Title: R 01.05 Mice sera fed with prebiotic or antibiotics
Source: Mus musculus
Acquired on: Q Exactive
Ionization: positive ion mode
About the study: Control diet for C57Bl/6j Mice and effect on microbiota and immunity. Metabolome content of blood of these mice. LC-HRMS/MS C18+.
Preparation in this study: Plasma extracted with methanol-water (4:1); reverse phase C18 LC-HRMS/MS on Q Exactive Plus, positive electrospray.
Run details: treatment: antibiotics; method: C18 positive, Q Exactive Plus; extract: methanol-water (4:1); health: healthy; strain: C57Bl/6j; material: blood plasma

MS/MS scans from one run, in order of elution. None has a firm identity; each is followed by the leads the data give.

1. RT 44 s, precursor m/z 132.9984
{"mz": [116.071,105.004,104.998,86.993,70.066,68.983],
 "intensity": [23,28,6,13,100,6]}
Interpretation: Likely magnesium adduct ion: MgC2H5O5+. This scan alone may not settle the call.

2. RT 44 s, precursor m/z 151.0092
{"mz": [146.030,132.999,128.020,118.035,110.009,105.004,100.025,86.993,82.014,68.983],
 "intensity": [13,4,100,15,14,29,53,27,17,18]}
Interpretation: Likely magnesium adduct ion: MgC3H6NO3Na+.

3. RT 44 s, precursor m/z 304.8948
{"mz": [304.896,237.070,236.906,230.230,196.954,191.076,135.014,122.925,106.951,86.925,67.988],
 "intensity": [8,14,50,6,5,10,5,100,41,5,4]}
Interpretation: Likely inorganic or metal-containing ion.

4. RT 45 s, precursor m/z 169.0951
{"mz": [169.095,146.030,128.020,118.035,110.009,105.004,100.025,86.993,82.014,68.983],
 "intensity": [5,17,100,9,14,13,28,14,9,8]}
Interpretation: Likely magnesium adduct ion: MgC7H15NO2+.

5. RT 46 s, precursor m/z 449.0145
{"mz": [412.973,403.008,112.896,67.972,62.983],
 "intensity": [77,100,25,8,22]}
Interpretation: Likely inorganic or metal-containing ion.

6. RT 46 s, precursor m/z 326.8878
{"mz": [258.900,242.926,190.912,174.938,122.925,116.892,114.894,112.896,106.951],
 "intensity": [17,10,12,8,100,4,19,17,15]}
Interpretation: Likely inorganic or metal-containing ion.

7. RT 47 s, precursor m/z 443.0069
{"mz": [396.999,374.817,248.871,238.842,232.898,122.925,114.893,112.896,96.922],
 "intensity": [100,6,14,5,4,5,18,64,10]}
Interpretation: Likely inorganic or metal-containing ion.

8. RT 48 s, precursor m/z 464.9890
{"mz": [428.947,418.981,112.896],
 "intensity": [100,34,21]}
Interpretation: Likely inorganic or metal-containing ion.

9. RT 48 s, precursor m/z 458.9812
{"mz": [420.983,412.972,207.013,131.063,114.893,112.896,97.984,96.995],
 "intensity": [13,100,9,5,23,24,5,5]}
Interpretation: Likely inorganic or metal-containing ion.

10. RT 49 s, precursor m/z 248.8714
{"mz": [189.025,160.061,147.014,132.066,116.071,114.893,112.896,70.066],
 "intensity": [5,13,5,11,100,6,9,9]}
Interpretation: No formula scored well. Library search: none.

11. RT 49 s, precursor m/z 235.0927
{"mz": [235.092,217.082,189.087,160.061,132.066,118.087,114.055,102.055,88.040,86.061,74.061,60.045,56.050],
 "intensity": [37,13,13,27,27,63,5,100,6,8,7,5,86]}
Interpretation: Likely Ethylenediaminetriacetic acid, O=C(O)CNCCN(CC(=O)O)CC(=O)O (C8H14N2O6, [M+H]+).
Possible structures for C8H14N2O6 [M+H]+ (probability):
Ethylenediaminetriacetic acid, O=C(O)CNCCN(CC(=O)O)CC(=O)O: 0.71
none of these: 0.29
Peak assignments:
56.050: C3H6N+
60.045: C2H6NO+
74.061: C3H8NO+
86.061: C4H8NO+
88.040: C3H6NO2+
102.055: C4H8NO2+ from *CCNCC(=O)O
114.055: C5H8NO2+
118.087: C5H12NO2+
132.066: C5H10NO3+
160.061: C6H10NO4+ from *CCN(CC(=O)O)CC(=O)O
189.087: C7H13N2O4+
217.082: C8H13N2O5+
235.092: C8H15N2O6+ (precursor)

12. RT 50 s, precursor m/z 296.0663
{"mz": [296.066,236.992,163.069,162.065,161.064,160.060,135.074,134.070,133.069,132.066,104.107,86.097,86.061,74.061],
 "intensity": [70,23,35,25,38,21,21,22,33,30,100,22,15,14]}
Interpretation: Best ion formula, uncertain: C8H20KNO6P+. This scan alone may not settle the call.

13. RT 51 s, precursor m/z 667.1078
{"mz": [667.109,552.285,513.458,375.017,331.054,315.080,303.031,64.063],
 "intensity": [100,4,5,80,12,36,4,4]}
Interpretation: Formula candidates: C33H24NaO14+ (score 0.13, explains 77%). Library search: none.

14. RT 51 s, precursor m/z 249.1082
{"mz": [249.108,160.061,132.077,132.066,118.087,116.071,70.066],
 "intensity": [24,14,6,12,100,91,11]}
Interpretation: Tentatively 2-[2-[bis(carboxymethyl)amino]ethyl-methylamino]acetic acid, CN(CCN(CC(=O)O)CC(=O)O)CC(=O)O (C9H16N2O6, [M+H]+).
Possible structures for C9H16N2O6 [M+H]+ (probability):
2-[2-[bis(carboxymethyl)amino]ethyl-methylamino]acetic acid, CN(CCN(CC(=O)O)CC(=O)O)CC(=O)O: 0.62
CC(NCCN(CC(=O)O)CC(=O)O)C(=O)O (in silico): 0.03
none of these: 0.35
Peak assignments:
70.066: C4H8N+
116.071: C5H10NO2+
118.087: C5H12NO2+
132.066: C5H10NO3+
160.061: C6H10NO4+
249.108: C9H17N2O6+ (precursor)

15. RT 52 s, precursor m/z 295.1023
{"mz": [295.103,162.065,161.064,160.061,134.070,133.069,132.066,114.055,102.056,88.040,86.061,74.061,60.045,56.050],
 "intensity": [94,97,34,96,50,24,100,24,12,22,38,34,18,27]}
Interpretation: No formula scored well. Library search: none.
